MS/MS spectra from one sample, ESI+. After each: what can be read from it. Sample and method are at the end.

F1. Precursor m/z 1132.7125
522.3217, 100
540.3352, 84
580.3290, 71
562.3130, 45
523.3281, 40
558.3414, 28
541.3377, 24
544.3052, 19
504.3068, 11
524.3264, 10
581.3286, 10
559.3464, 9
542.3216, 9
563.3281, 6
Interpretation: Composition C58H106N3O14S2+; not identified further. This ion alone may not settle the call. Much of the strong signal is not assigned to this ion. Elutes at 298 s.

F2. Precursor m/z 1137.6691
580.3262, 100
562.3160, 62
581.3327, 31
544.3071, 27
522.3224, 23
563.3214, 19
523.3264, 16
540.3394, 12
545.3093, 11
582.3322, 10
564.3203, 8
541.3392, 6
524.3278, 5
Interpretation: Tentative composition C58H102N2NaO14S2+. Much of the strong signal is not assigned to this ion. Elutes at 299 s.

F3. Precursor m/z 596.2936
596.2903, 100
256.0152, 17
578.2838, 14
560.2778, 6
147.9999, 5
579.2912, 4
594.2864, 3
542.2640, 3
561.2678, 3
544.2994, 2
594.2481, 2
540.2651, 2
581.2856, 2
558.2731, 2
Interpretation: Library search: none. Formula: undetermined. Precursor loses H2O to 578.2838, 3 H2O to 542.2640. Elutes at 301 s.

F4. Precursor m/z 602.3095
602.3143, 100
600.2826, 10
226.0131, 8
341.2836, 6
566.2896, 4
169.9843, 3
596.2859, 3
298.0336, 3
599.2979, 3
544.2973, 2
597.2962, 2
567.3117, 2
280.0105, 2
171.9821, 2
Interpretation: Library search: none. Formula: undetermined. Precursor loses 2 H2O to 566.2896. Elutes at 301 s.

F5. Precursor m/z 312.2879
294.2764, 100 (C19H36NO+ (H2O lost))
312.2877, 34 (C19H38NO2+ precursor)
295.2856, 23
264.2682, 17 (C18H34N+ (CH4O2 lost))
266.2880, 14
276.2601, 13
126.0910, 13 (C7H12NO+)
95.0868, 11
98.0649, 8
267.2859, 7
262.2397, 7
97.0978, 6
294.2016, 6
131.0807, 5
Interpretation: Composition C19H38NO2+; not identified further. A better scan would help confirm this. Elutes at 323 s.

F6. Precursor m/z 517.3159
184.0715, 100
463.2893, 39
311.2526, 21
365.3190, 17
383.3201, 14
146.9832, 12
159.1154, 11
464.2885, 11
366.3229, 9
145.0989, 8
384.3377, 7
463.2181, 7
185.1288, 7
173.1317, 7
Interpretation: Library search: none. Formula: undetermined. Elutes at 329 s.

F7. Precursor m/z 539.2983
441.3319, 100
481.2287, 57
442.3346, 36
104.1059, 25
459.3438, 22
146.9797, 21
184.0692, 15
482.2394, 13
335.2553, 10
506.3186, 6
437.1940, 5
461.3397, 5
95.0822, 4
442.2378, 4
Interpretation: Tentative composition C27H48NaO7S+. A better scan would help confirm this. Much of the strong signal is not assigned to this ion. Elutes at 331 s.

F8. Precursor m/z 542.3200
184.0722, 100
146.9792, 26
337.2740, 16 (C21H37O3+)
483.2484, 12 (C23H41NaO7P+ (C3H9N lost))
185.0687, 6
338.2819, 5
483.2171, 4
Interpretation: Tentative composition C26H50NNaO7P+. Likely class: Glycerophospholipids. Elutes at 342 s.

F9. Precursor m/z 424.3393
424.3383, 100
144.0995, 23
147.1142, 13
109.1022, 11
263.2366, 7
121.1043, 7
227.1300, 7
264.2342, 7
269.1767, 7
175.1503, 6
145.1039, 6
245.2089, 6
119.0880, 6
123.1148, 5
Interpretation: Tentative composition C25H46NO4+. Elutes at 357 s.

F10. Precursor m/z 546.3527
184.0725, 100 (C5H15NO4P+)
485.2637, 36
146.9791, 20
104.1046, 20
339.2905, 8 (C21H39O3+)
486.2596, 8
185.0754, 6
340.2885, 6
Interpretation: A weak lead: LPC 20:3, C28H52NO7P, [M+H]+. Elutes at 361 s.

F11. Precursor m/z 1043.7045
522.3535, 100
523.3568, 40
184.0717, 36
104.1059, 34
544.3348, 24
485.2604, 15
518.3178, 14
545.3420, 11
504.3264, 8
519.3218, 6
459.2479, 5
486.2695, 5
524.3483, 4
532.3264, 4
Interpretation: Composition C52H105N2O14P2+; not identified further. Much of the strong signal is not assigned to this ion. Elutes at 365 s.

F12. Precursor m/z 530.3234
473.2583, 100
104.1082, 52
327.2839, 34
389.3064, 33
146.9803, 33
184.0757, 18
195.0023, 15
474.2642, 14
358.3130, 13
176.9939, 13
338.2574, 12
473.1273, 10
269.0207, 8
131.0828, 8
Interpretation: Composition C27H49NO7P+; not identified further. A better scan would help confirm this. Elutes at 369 s.

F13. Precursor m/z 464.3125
292.2987, 100 (C20H38N+)
310.3089, 26 (C20H40NO+)
293.2990, 20
390.2646, 12
293.2556, 7
292.2352, 7
294.2994, 7
155.0037, 6
210.2190, 5
98.9828, 5 (H4O4P+)
140.0653, 5
104.1009, 4
Interpretation: C23H47NO6P+; most likely C23H46NO6P as [M+H]+. No structure assigned. A better scan would help confirm this. Elutes at 372 s.

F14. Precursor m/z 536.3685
184.0726, 100 (C5H15NO4P+)
104.1024, 11
341.3065, 11
487.2780, 6
185.0762, 5
146.9850, 4 (C4H4O4P+)
Interpretation: A weak lead: LPC 19:1, C27H54NO7P, [M+H]+. Elutes at 379 s.

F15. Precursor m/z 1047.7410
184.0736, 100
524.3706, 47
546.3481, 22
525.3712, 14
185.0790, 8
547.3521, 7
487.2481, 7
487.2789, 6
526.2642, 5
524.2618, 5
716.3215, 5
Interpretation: Tentative composition C52H109N2O14P2+. Likely class: Glycerophospholipids. Elutes at 381 s.

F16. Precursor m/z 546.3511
146.9811, 100 (C2H5NaO4P+)
341.3033, 84 (C21H41O3+)
487.2781, 66 (C23H45NaO7P+ (C3H9N lost))
184.0739, 46
104.1029, 21
488.2784, 20
546.3508, 14 (C26H54NNaO7P+ precursor)
341.2447, 12
146.9407, 10
342.2789, 9 (C23H36NO+)
301.1372, 9
95.0875, 9
234.9949, 8
164.9918, 8 (C2H7NaO5P+)
Interpretation: Probably LPC 18:0, C26H54NO7P, as [M+Na]+. Elutes at 382 s.

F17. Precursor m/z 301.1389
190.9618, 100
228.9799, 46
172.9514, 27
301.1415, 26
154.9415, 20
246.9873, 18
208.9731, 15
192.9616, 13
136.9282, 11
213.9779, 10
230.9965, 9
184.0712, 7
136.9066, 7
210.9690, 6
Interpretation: Tentative composition C16H22NaO4+. This ion alone may not settle the call. Much of the strong signal is not assigned to this ion. Elutes at 383 s.

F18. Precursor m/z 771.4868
771.4864, 100 (C40H72N2O10P+ precursor)
184.0762, 3 (C12H10NO+)
104.1051, 2
546.3394, 1
487.2624, 1
291.2329, 1 (C19H31O2+)
133.0851, 1
341.2990, 1
165.0939, 1
203.1785, 1 (C15H23+)
247.2071, 1
524.3603, 1
Interpretation: A weak lead: PS 34:5, C40H68NO10P, [M+NH4]+. Elutes at 388 s.

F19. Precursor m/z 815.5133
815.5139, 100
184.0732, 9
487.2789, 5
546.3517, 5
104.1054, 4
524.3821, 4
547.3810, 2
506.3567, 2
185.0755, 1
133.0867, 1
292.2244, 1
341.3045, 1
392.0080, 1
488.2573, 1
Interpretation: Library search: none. Formula: undetermined. Low-mass fragments fit 104.1054 C5H14NO+. Elutes at 388 s.

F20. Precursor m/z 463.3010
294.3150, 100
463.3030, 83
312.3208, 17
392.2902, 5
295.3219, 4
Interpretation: Composition C25H44NaO6+; not identified further. This ion alone may not settle the call. Elutes at 395 s.

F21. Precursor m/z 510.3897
184.0716, 100 (C5H15NO4P+)
104.1064, 96 (C5H14NO+)
507.3264, 41
510.3874, 30 (C26H57NO6P+ precursor)
508.3341, 28
124.9989, 22 (C2H6O4P+)
105.1113, 7
185.0723, 5
339.2913, 5
167.9813, 5
Interpretation: A weak lead: LPC O-18:0, C26H56NO6P, [M+H]+. Elutes at 396 s.

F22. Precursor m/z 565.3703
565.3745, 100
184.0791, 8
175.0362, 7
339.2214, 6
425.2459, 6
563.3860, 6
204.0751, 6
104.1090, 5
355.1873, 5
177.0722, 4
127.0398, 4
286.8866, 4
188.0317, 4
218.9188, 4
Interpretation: Tentative composition C30H54NaO8+. This ion alone may not settle the call. Elutes at 408 s.

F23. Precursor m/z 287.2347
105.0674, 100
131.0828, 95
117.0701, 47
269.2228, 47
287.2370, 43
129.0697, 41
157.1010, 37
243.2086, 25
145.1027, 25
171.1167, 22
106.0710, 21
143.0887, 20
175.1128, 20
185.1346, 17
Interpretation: Composition C20H31O+; not identified further. A better scan would help confirm this. Much of the strong signal is not assigned to this ion. Elutes at 435 s.

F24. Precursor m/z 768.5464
184.0739, 100
627.5343, 15 (C41H71O4+)
341.3096, 14
628.5528, 13
146.9802, 12
203.1815, 10
226.9382, 9
628.5073, 9
185.0856, 8
627.4886, 8
342.3008, 8 (C20H40NO3+)
629.5662, 7
603.5305, 7 (C39H71O4+)
384.8557, 6
Interpretation: Tentative composition C43H79NO8P+. Likely class: Glycerophospholipids. Elutes at 471 s.

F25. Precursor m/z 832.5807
184.0726, 100 (C5H15NO4P+)
146.9812, 18
649.5090, 13
773.5190, 8
774.4979, 7 (C44H73NO8P+ (C4H10 lost))
832.5862, 6 (C48H83NO8P+ precursor)
184.0360, 6 (C4H11NO5P+)
342.8727, 6
652.5741, 6
652.6149, 6
650.5123, 5
776.6065, 5
627.5485, 5
776.5507, 5 (C45H79NO7P+ (C3H4O lost))
Interpretation: Tentative composition C48H83NO8P+. A better scan would help confirm this. Elutes at 472 s.

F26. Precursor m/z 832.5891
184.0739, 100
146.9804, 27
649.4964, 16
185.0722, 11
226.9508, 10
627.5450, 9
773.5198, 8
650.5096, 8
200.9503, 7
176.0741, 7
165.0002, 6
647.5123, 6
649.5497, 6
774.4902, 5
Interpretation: A weak lead: PC 40:7, C48H82NO8P, [M+H]+. A better scan would help confirm this. Elutes at 479 s.

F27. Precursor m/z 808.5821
184.0722, 100 (C5H15NO4P+)
146.9806, 37
625.5158, 18
808.5877, 12
749.5060, 10 (C43H74O8P+ (C3H9N lost))
603.5342, 8 (C39H71O4+)
626.5117, 7
185.0761, 5
750.5135, 5
627.5350, 4 (C41H71O4+)
Interpretation: Probably PC 38:5, C46H82NO8P, as [M+H]+. A better scan would help confirm this. Elutes at 483 s.

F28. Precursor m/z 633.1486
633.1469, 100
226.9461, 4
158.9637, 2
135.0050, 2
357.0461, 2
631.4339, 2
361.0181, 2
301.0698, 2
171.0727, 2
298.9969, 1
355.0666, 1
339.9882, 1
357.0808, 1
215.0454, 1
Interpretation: Likely siloxane background ion. A better scan would help confirm this. Elutes at 492 s.

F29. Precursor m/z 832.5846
184.0721, 100
146.9797, 45
649.5136, 19
832.5872, 15 (C46H84NNaO8P+ precursor)
773.5060, 15 (C43H75NaO8P+ (C3H9N lost))
774.4875, 12
627.5350, 11
650.5233, 10
652.5954, 10
185.0755, 8
164.9902, 7
776.5867, 6
773.4377, 6
649.4445, 6
Interpretation: Tentative composition C46H84NNaO8P+. Likely class: Glycerophospholipids. Elutes at 503 s.

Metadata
Source given for the study: animalia
Acquired on: maXis
Preparation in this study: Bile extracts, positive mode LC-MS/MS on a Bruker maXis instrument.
Method: positive mode LC-MS/MS, maXis
Material: bile
Dataset: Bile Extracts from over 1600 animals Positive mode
